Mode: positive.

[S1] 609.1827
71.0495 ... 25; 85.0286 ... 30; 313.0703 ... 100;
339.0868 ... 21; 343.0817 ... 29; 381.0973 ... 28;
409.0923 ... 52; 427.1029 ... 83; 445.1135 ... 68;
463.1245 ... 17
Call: Tentatively COc1cc2oc(-c3ccc(O)c(O)c3)cc(=O)c2c(O)c1C1OC(CO)C(O)C(O)C1OC1OC(C)C(O)C(O)C1O or a related isomer (C28H32O15, [M+H]+). Class: Flavonoids. It comes off at 537 s.
Peak assignments: 463.1245: C22H23O11+ | 445.1135: C22H21O10+ | 427.1029: C22H19O9+ | 381.0973: C21H17O7+ | 343.0817: C18H15O7+ | 339.0868: C19H15O6+ | 313.0703: C17H13O6+ | 85.0286: C4H5O2+ | 71.0495: C4H7O+

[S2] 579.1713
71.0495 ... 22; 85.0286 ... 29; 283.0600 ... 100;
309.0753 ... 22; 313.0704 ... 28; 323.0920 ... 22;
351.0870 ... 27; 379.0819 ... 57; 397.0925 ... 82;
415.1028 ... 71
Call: Tentatively isovitexin 2''-O-rhamnoside, CC1OC(OC2C(c3c(O)cc4oc(-c5ccc(O)cc5)cc(=O)c4c3O)OC(CO)C(O)C2O)C(O)C(O)C1O or a related isomer (C27H30O14, [M+H]+). It comes off at 538 s.
Peak assignments: 415.1028: C21H19O9+ | 397.0925: C21H17O8+ | 351.0870: C20H15O6+ | 323.0920: C19H15O5+ | 313.0704: C17H13O6+ | 309.0753: C18H13O5+ | 283.0600: C16H11O5+ | 85.0286: C4H5O2+ | 71.0495: C4H7O+

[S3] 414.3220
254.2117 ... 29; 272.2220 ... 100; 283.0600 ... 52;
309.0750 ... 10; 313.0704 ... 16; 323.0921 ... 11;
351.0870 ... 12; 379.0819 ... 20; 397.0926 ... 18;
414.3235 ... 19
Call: Best ion formula, uncertain: C23H44NO5+. It comes off at 539 s.

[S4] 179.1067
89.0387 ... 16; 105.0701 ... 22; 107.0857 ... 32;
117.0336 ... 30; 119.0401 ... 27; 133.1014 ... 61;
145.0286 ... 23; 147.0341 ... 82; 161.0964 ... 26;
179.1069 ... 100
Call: Ion C11H15O2+, likely [M+H]+ of C11H14O2; structure open. It comes off at 544 s.
Peak assignments: 179.1069: C11H15O2+ precursor | 161.0964: C11H13O+ (H2O lost) | 133.1014: C10H13+ (CH2O2 lost) | 117.0336: C8H5O+ (C3H10O lost) | 107.0857: C8H11+ (C3H4O2 lost) | 105.0701: C8H9+ (C3H6O2 lost) | 89.0387: C7H5+ (C4H10O2 lost)

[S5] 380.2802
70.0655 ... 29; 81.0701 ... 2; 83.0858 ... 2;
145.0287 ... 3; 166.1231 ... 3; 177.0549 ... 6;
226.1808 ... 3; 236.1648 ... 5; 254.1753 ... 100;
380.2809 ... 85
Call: Best ion formula, uncertain: C22H38NO4+. This scan alone may not settle the call. It comes off at 544 s.
Peak assignments: 380.2809: C22H38NO4+ precursor | 254.1753: C14H24NO3+ | 236.1648: C14H22NO2+ | 177.0549: C10H9O3+ | 70.0655: C4H8N+

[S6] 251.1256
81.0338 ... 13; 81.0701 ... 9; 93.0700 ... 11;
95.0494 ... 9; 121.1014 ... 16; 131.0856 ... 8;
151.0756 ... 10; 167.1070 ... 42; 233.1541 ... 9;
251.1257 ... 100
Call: Best ion formula, uncertain: C12H20NaO4+. This scan alone may not settle the call. It comes off at 548 s.
Peak assignments: 251.1257: C12H20NaO4+ precursor | 167.1070: C10H15O2+ (C2H5NaO2 lost) | 151.0756: C9H11O2+ | 131.0856: C10H11+ | 121.1014: C9H13+ | 95.0494: C6H7O+ | 93.0700: C7H9+ | 81.0701: C6H9+ | 81.0338: C5H5O+

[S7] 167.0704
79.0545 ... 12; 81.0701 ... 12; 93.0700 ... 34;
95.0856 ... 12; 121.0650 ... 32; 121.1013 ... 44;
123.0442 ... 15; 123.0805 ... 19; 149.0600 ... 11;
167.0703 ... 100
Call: Ion C9H11O3+, likely [M+H]+ of C9H10O3; structure open. It comes off at 550 s.
Peak assignments: 167.0703: C9H11O3+ precursor | 149.0600: C9H9O2+ (H2O lost) | 123.0805: C8H11O+ (CO2 lost) | 123.0442: C7H7O2+ (C2H4O lost) | 121.0650: C8H9O+ (CH2O2 lost) | 95.0856: C7H11+ (C2O3 lost) | 93.0700: C7H9+ (C2H2O3 lost) | 81.0701: C6H9+ (C3H2O3 lost) | 79.0545: C6H7+ (C3H4O3 lost)

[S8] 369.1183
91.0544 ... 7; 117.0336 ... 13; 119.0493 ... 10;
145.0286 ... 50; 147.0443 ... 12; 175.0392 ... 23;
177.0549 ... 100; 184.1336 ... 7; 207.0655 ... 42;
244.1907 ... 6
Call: Likely 4-Feruloylquinic acid, COc1cc(C=CC(=O)OC2C(O)CC(O)(C(=O)O)CC2O)ccc1O or a close isomer (C17H20O9, [M+H]+). It comes off at 551 s.
Structure candidates for C17H20O9 [M+H]+, most likely first: 4-Feruloylquinic acid, COc1cc(C=CC(=O)OC2C(O)CC(O)(C(=O)O)CC2O)ccc1O 0.16 | 3-O-Feruloylquinic acid, COc1cc(C=CC(=O)OC2CC(O)(C(=O)O)CC(O)C2O)ccc1O 0.13 | Methyl chlorogenate, COC(=O)C1(O)CC(O)C(O)C(OC(=O)C=Cc2ccc(O)c(O)c2)C1 0.09 | COc1cc(C=CC(=O)OC2CC(O)(OC=O)CC(O)C2O)ccc1O 0.04 | other 0.58
Peak assignments: 207.0655: C11H11O4+ | 177.0549: C10H9O3+ | 175.0392: C10H7O3+ | 147.0443: C9H7O2+ | 145.0286: C9H5O2+ | 119.0493: C8H7O+ | 117.0336: C8H5O+ | 91.0544: C7H7+

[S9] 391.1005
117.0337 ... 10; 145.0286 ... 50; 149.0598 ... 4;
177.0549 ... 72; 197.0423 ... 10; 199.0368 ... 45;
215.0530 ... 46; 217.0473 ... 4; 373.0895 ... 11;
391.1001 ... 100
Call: [M+Na]+ of C17H20O9, probably 3-O-Feruloylquinic acid, COc1cc(C=CC(=O)OC2CC(O)(C(=O)O)CC(O)C2O)ccc1O. Class: Organooxygen compounds. It comes off at 552 s.
Structure candidates for C17H20O9 [M+Na]+, most likely first: 3-O-Feruloylquinic acid, COc1cc(C=CC(=O)OC2CC(O)(C(=O)O)CC(O)C2O)ccc1O 0.71 | 4-Feruloylquinic acid, COc1cc(C=CC(=O)OC2C(O)CC(O)(C(=O)O)CC2O)ccc1O 0.09 | other 0.20
Peak assignments: 391.1001: C17H20NaO9+ precursor | 373.0895: C17H18NaO8+ (H2O lost) | 217.0473: C10H10NaO4+ | 215.0530: C7H12NaO6+ | 199.0368: C10H8NaO3+ | 197.0423: C7H10NaO5+ | 177.0549: C10H9O3+ feruloyl acylium | 149.0598: C9H9O2+ | 145.0286: C9H5O2+ | 117.0337: C8H5O+

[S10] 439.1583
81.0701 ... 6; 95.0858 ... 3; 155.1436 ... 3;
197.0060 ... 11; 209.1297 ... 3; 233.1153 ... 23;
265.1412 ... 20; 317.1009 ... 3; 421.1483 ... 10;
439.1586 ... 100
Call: Best ion formula, uncertain: C19H28NaO10+. It comes off at 560 s.
Peak assignments: 439.1586: C19H28NaO10+ precursor | 421.1483: C19H26NaO9+ (H2O lost) | 317.1009: C15H18NaO6+ | 265.1412: C13H22NaO4+ | 233.1153: C12H18NaO3+ | 197.0060: C6H6NaO6+ | 155.1436: C10H19O+ | 95.0858: C7H11+ | 81.0701: C6H9+

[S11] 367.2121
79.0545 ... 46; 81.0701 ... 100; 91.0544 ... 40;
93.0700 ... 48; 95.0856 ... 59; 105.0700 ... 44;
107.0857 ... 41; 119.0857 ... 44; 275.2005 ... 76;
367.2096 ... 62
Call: Tentative formulas, best first: C20H31O6+ (score 0.78, explains 96%). If C20H31O6+: fragments: 275.2005 C18H27O2+, 119.0857 C9H11+, 107.0857 C8H11+, 105.0700 C8H9+, 95.0856 C7H11+, 93.0700 C7H9+, 91.0544 C7H7+, 81.0701 C6H9+, 79.0545 C6H7+. It comes off at 560 s.

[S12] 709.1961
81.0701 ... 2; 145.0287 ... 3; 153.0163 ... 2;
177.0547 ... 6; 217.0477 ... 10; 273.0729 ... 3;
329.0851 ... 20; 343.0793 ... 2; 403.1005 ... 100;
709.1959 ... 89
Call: Best ion formula, uncertain: C30H38NaO18+. It comes off at 561 s.
Peak assignments: 709.1959: C30H38NaO18+ precursor | 403.1005: C18H20NaO9+ | 329.0851: C12H18NaO9+ | 217.0477: C10H10NaO4+ | 177.0547: C10H9O3+

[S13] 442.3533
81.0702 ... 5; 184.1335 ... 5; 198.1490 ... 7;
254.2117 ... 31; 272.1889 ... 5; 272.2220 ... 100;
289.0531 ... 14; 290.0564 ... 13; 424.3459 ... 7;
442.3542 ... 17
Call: Best ion formula, uncertain: C25H48NO5+. It comes off at 564 s.
Peak assignments: 442.3542: C25H48NO5+ precursor | 272.2220: C15H30NO3+ | 254.2117: C15H28NO2+ | 198.1490: C11H20NO2+ | 184.1335: C10H18NO2+ | 81.0702: C6H9+

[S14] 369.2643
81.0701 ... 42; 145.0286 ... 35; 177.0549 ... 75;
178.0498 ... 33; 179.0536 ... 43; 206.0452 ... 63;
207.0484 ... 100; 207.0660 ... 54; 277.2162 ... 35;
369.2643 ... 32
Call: Best ion formula, uncertain: C21H37O5+. It comes off at 570 s.
Peak assignments: 369.2643: C21H37O5+ precursor | 277.2162: C18H29O2+ (C3H8O3 lost) | 177.0549: C10H9O3+ | 145.0286: C9H5O2+ | 81.0701: C6H9+

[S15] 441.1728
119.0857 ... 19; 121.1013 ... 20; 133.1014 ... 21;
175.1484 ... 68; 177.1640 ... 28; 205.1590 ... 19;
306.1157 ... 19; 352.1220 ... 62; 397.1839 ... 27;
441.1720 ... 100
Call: Ion C19H30NaO10+, likely [M+Na]+ of C19H30O10; structure open. This scan alone may not settle the call. It comes off at 570 s.
Structure candidates for C19H30O10 [M+Na]+, most likely first: CC(C)C1=CC(OC2OC(COC(=O)CC(=O)O)C(O)C(O)C2O)C(C)(O)CC1 0.10 | other 0.90
Peak assignments: 441.1720: C19H30NaO10+ precursor | 397.1839: C18H30NaO8+ (CO2 lost) | 205.1590: C14H21O+ | 177.1640: C13H21+ | 175.1484: C13H19+ | 133.1014: C10H13+ | 121.1013: C9H13+ | 119.0857: C9H11+

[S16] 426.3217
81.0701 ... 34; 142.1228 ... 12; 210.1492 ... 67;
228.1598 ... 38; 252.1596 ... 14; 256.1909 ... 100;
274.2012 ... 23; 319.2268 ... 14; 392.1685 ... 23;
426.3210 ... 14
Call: Best ion formula, uncertain: C24H44NO5+. It comes off at 571 s.
Peak assignments: 426.3210: C24H44NO5+ precursor | 274.2012: C14H28NO4+ | 256.1909: C14H26NO3+ | 252.1596: C14H22NO3+ | 228.1598: C12H22NO3+ | 210.1492: C12H20NO2+ | 142.1228: C8H16NO+ | 81.0701: C6H9+

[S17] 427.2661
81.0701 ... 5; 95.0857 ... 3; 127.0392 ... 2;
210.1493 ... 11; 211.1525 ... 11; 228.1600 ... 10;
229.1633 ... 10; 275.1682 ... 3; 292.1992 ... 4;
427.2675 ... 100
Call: Low-mass fragments fit 127.0392 C6H7O3+, 95.0857 C7H11+, 81.0701 C6H9+. It comes off at 574 s.

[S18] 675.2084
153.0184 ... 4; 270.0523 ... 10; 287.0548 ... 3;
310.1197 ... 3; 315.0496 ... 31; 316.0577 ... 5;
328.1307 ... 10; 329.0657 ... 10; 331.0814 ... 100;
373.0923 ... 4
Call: Best ion formula, uncertain: C36H35O13+. It comes off at 575 s.
Peak assignments: 373.0923: C19H17O8+ | 331.0814: C17H15O7+ | 329.0657: C17H13O7+ | 328.1307: C19H20O5+• | 315.0496: C16H11O7+ | 153.0184: C7H5O4+

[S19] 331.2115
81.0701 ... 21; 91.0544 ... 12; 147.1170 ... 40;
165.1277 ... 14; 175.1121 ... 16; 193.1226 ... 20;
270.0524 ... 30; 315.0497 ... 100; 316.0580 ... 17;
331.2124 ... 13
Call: Low-mass fragments fit 165.1277 C11H17O+, 91.0544 C7H7+, 81.0701 C6H9+. It comes off at 577 s.

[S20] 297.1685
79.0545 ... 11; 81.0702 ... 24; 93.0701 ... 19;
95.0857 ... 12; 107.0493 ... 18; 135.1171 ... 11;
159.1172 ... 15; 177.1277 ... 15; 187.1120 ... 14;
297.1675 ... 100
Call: Low-mass fragments fit 159.1172 C12H15+, 135.1171 C10H15+, 107.0493 C7H7O+, 95.0857 C7H11+, 93.0701 C7H9+, 81.0702 C6H9+, 79.0545 C6H7+. Tentative formulas, best first: C14H26NaO5+ (score 0.18, explains 100%). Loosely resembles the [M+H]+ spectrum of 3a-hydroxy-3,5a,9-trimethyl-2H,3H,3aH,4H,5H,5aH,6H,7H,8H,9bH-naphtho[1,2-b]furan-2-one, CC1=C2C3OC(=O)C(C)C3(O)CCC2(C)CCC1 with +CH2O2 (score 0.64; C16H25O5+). It comes off at 583 s.

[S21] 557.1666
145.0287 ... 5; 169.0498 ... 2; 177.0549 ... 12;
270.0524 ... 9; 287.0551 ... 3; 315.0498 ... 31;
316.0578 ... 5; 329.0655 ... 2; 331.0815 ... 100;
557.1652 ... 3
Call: Tentative formulas, best first: C28H29O12+ (score 0.86, explains 100%). The first would be C28H28O12 as [M+H]+. If C28H29O12+: fragments: 331.0815 C17H15O7+, 315.0498 C16H11O7+, 177.0549 C10H9O3+, 145.0287 C9H5O2+. It comes off at 584 s.

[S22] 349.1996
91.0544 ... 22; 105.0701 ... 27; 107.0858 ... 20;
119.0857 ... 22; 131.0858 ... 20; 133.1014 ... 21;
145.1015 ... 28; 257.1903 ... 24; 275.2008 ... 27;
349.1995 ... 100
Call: Ion C18H30NaO5+, likely [M+Na]+ of C18H30O5; structure open. It comes off at 586 s.
Peak assignments: 349.1995: C18H30NaO5+ precursor | 275.2008: C18H27O2+ (H3NaO3 lost) | 257.1903: C18H25O+ (H5NaO4 lost) | 145.1015: C11H13+ | 133.1014: C10H13+ | 131.0858: C10H11+ | 119.0857: C9H11+ | 107.0858: C8H11+ | 105.0701: C8H9+ | 91.0544: C7H7+

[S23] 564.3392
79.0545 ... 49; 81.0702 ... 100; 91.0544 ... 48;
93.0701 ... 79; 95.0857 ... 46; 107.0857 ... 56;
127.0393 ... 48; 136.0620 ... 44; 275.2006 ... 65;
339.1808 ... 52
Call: Best ion formula, uncertain: C27H50NO11+. It comes off at 589 s.
Peak assignments: 275.2006: C18H27O2+ | 127.0393: C6H7O3+ | 107.0857: C8H11+ | 95.0857: C7H11+ | 93.0701: C7H9+ | 91.0544: C7H7+ | 81.0702: C6H9+ | 79.0545: C6H7+

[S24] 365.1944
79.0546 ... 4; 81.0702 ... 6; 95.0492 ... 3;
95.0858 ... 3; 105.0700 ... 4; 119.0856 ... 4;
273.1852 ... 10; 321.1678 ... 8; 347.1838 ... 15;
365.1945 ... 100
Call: Best ion formula, uncertain: C18H30NaO6+. It comes off at 592 s.
Peak assignments: 365.1945: C18H30NaO6+ precursor | 347.1838: C18H28NaO5+ (H2O lost) | 321.1678: C16H26NaO5+ (C2H4O lost) | 273.1852: C18H25O2+ (H5NaO4 lost) | 119.0856: C9H11+ | 105.0700: C8H9+ | 95.0858: C7H11+ | 95.0492: C6H7O+ | 81.0702: C6H9+ | 79.0546: C6H7+

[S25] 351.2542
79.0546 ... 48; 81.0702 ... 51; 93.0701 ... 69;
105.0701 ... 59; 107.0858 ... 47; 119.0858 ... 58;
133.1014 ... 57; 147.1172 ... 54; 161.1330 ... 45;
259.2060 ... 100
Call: A weak lead: MG 18:4, C21H34O4, [M+H]+. It comes off at 595 s.
Peak assignments: 259.2060: C18H27O+ (C3H8O3 lost) | 161.1330: C12H17+ | 147.1172: C11H15+ | 133.1014: C10H13+ | 119.0858: C9H11+ | 107.0858: C8H11+ | 105.0701: C8H9+ | 93.0701: C7H9+ | 81.0702: C6H9+ | 79.0546: C6H7+

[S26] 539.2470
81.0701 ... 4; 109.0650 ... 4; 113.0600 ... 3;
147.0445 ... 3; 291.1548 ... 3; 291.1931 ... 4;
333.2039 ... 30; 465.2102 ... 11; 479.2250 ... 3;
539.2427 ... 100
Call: Neutral losses: C2H4O2 to 479.2250. Low-mass fragments fit 113.0600 C6H9O2+, 109.0650 C7H9O+, 81.0701 C6H9+. Tentative formulas, best first: C25H40NaO11+ (score 0.24, explains 91%). It comes off at 599 s.

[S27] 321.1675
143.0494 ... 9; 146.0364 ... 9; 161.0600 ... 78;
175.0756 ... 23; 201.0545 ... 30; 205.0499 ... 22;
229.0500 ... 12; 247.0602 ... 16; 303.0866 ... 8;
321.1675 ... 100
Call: Ion C16H26NaO5+, likely [M+Na]+ of C16H26O5; structure open. This scan alone may not settle the call. It comes off at 600 s.
Structure candidates for C16H26O5 [M+Na]+, most likely first: CC1CCC2C(C)C(O)OC3OC4(C)CCC1C32COO4 0.08 | Artemether, COC1OC2OC3(C)CCC4C(C)CCC(C1C)C24OO3 0.05 | other 0.87
Peak assignments: 321.1675: C16H26NaO5+ precursor | 175.0756: C11H11O2+ | 161.0600: C10H9O2+ | 146.0364: C9H6O2+• | 143.0494: C10H7O+

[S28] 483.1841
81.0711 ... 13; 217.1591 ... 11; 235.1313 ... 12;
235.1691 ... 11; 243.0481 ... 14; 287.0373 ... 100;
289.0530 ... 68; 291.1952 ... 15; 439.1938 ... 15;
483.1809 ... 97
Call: Neutral losses: CO2 to 439.1938. Tentative formulas, best first: C21H32NaO11+ (score 0.42, explains 91%); C27H31O6S+ (score 0.13, explains 87%). It comes off at 600 s.

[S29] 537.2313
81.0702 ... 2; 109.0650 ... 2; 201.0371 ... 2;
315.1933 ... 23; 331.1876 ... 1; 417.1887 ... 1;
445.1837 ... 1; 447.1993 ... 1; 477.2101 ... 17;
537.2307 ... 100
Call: Ion C25H38NaO11+, likely [M+Na]+ of C25H38O11; structure open. It comes off at 603 s.
Peak assignments: 537.2307: C25H38NaO11+ precursor | 477.2101: C23H34NaO9+ (C2H4O2 lost) | 447.1993: C22H32NaO8+ (C3H6O3 lost) | 445.1837: C22H30NaO8+ (C3H8O3 lost) | 417.1887: C21H30NaO7+ | 331.1876: C18H28NaO4+ | 315.1933: C18H28NaO3+ | 201.0371: C6H10NaO6+ | 109.0650: C7H9O+ | 81.0702: C6H9+

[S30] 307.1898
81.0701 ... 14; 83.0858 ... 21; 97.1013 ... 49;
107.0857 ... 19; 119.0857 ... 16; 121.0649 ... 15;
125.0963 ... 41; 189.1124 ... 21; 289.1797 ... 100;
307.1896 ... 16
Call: A weak lead: FA 18:5;O2, C18H26O4, [M+H]+. It comes off at 603 s.
Peak assignments: 307.1896: C18H27O4+ precursor | 289.1797: C18H25O3+ (H2O lost) | 189.1124: C9H17O4+ | 125.0963: C8H13O+ | 121.0649: C8H9O+ | 119.0857: C9H11+ | 107.0857: C8H11+ | 97.1013: C7H13+ | 83.0858: C6H11+ | 81.0701: C6H9+

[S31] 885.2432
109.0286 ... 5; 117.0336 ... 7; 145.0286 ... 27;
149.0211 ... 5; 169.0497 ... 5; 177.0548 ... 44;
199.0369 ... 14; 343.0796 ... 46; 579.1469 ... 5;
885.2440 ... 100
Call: Tentatively COc1cc(C=CC(=O)OCC2OC(COC(C)=O)(OC3OC(COC(C)=O)C(O)C(OC(C)=O)C3OC(C)=O)C(OC(=O)C=Cc3ccc(O)c(OC)c3)C2O)ccc1O or a related isomer (C40H46O21, [M+Na]+). Class: Carboxylic acids and derivatives. It comes off at 604 s.
Structure candidates for C40H46O21 [M+Na]+, most likely first: COc1cc(C=CC(=O)OCC2OC(COC(C)=O)(OC3OC(COC(C)=O)C(OC(C)=O)C(O)C3OC(C)=O)C(OC(=O)C=Cc3ccc(O)c(OC)c3)C2O)ccc1O 0.30 | COc1cc(C=CC(=O)OCC2OC(COC(C)=O)(OC3OC(COC(C)=O)C(O)C(OC(C)=O)C3OC(C)=O)C(OC(=O)C=Cc3ccc(O)c(OC)c3)C2O)ccc1O 0.19 | COc1cc(C=CC(=O)OCC2OC(COC(C)=O)(OC3OC(COC(C)=O)C(OC(C)=O)C(OC(C)=O)C3O)C(OC(=O)C=Cc3ccc(O)c(OC)c3)C2O)ccc1O 0.12 | COc1cc(C=CC(=O)OCC2OC(CO)(OC3OC(COC(C)=O)C(OC(C)=O)C(OC(C)=O)C3OC(C)=O)C(OC(=O)C=Cc3ccc(O)c(OC)c3)C2O)ccc1O 0.06 | other 0.33
Peak assignments: 885.2440: C40H46NaO21+ precursor | 579.1469: C28H28NaO12+ | 343.0796: C16H16NaO7+ | 199.0369: C10H8NaO3+ | 177.0548: C10H9O3+ | 169.0497: C8H9O4+ | 149.0211: C6H6NaO3+ | 145.0286: C9H5O2+ | 117.0336: C8H5O+ | 109.0286: C6H5O2+

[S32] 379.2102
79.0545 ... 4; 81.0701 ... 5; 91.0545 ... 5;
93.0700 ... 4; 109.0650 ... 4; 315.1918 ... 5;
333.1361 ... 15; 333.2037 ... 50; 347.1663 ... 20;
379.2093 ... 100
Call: Ion C19H32NaO6+, likely [M+Na]+ of C19H32O6; structure open. This scan alone may not settle the call. It comes off at 608 s.
Peak assignments: 379.2093: C19H32NaO6+ precursor | 333.2037: C18H30NaO4+ (CH2O2 lost) | 109.0650: C7H9O+ | 93.0700: C7H9+ | 91.0545: C7H7+ | 81.0701: C6H9+ | 79.0545: C6H7+

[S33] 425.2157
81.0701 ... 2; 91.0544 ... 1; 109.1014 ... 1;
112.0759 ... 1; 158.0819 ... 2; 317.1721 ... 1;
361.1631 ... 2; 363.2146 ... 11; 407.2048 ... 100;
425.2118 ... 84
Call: Neutral losses: H2O to 407.2048. It comes off at 610 s.

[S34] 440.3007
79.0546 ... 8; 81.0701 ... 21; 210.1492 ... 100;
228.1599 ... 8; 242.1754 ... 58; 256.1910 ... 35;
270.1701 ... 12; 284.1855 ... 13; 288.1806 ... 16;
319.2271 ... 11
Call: Best ion formula, uncertain: C24H42NO6+. It comes off at 610 s.
Peak assignments: 319.2271: C20H31O3+ | 288.1806: C14H26NO5+ | 284.1855: C15H26NO4+ | 270.1701: C14H24NO4+ | 256.1910: C14H26NO3+ | 242.1754: C13H24NO3+ | 228.1599: C12H22NO3+ | 210.1492: C12H20NO2+ | 81.0701: C6H9+ | 79.0546: C6H7+

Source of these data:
Species named by the depositors: Solanum lycopersicum
Acquired on: Q Exactive
Extract: methanol-water (1:1)
Material: soil
Method: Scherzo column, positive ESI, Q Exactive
Dataset: Tomato Endophyte Positive Mode
Keywords: Tomato, Endophyte
